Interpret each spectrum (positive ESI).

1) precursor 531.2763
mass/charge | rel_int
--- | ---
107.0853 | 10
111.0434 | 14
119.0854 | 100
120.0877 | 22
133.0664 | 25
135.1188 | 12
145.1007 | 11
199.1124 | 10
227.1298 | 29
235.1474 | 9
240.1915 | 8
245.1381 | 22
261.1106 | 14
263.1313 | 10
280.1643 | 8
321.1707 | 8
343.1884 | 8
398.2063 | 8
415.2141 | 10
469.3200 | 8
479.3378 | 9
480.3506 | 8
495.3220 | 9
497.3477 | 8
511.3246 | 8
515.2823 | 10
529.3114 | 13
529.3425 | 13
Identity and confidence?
By mass alone: 145.1007 C11H13+, 119.0854 C9H11+, 107.0853 C8H11+. Retention time: 5.3 min.

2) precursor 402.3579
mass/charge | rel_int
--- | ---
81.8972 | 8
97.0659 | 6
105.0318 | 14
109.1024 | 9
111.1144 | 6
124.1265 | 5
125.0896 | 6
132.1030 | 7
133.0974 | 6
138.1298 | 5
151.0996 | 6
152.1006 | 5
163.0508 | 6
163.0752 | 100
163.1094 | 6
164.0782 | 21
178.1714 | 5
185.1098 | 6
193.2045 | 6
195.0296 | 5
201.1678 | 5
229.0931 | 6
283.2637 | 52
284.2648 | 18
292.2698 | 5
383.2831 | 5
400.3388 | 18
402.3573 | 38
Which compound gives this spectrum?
Ion formula probably C23H48NO4+. Retention time: 6.2 min.

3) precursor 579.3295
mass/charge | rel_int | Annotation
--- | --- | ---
162.9800 | 11 | C4H4O5P+
180.9892 | 39 | C4H6O6P+
181.9899 | 6 | 
188.9935 | 24 | 
199.0017 | 12 | 
207.0061 | 7 | C6H8O6P+
216.9919 | 21 | 
219.0041 | 8 | C7H8O6P+
234.9996 | 40 | C7H8O7P+
236.0051 | 6 | 
237.0523 | 13 | C8H14O6P+
244.9846 | 23 | C8H6O7P+
262.9955 | 100 | C8H8O8P+
281.0036 | 6 | 
291.0565 | 13 | 
293.1201 | 11 | 
319.0585 | 14 | 
337.0665 | 6 | C12H18O9P+
375.1224 | 8 | 
376.1222 | 6 | 
393.1243 | 6 | 
449.1935 | 26 | C20H34O9P+
450.1963 | 11 | 
505.2564 | 31 | C24H42O9P+
506.2547 | 9 | 
523.2637 | 8 | C24H44O10P+
577.4130 | 8 | 
579.3281 | 50 | C28H52O10P+ (precursor)
Identity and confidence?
Ion formula probably C28H52O10P+. Retention time: 7.5 min.

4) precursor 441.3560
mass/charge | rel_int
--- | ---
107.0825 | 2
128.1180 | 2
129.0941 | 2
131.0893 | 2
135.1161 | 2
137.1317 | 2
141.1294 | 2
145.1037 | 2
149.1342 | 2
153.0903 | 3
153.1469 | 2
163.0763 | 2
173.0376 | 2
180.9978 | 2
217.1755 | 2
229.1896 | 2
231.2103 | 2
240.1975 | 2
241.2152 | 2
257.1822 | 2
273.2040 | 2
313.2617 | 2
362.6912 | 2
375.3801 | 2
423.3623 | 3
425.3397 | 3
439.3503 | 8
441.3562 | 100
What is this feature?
Ion formula probably C24H50NaO5+. This ion alone may not settle the call. Retention time: 8.1 min.

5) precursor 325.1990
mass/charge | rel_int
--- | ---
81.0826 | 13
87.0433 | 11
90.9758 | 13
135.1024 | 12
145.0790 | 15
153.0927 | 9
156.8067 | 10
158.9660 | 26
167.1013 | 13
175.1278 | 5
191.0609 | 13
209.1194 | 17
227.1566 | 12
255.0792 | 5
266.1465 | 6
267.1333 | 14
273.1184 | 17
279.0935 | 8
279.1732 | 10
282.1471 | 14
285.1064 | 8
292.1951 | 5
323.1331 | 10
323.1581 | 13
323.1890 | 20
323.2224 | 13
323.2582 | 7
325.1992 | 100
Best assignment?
By mass alone: 135.1024 C6H15O3+, 87.0433 C4H7O2+. Retention time: 9.8 min.

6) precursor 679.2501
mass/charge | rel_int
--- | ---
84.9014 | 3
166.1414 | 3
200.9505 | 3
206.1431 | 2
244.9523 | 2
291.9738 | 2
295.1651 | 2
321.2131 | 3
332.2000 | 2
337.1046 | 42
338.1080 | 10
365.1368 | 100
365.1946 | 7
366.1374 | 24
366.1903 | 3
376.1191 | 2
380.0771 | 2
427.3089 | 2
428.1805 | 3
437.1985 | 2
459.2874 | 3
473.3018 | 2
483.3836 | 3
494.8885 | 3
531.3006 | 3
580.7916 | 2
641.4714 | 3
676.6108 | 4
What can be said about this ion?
Unknown. Retention time: 10.0 min.

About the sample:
Source: Homo sapiens
Mass spectrometer: maXis
Preparation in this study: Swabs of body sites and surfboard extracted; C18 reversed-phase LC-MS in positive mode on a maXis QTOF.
Material: skin swab: Hand
Method: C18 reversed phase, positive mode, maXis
Project: Surferbiome Ireland
Accession: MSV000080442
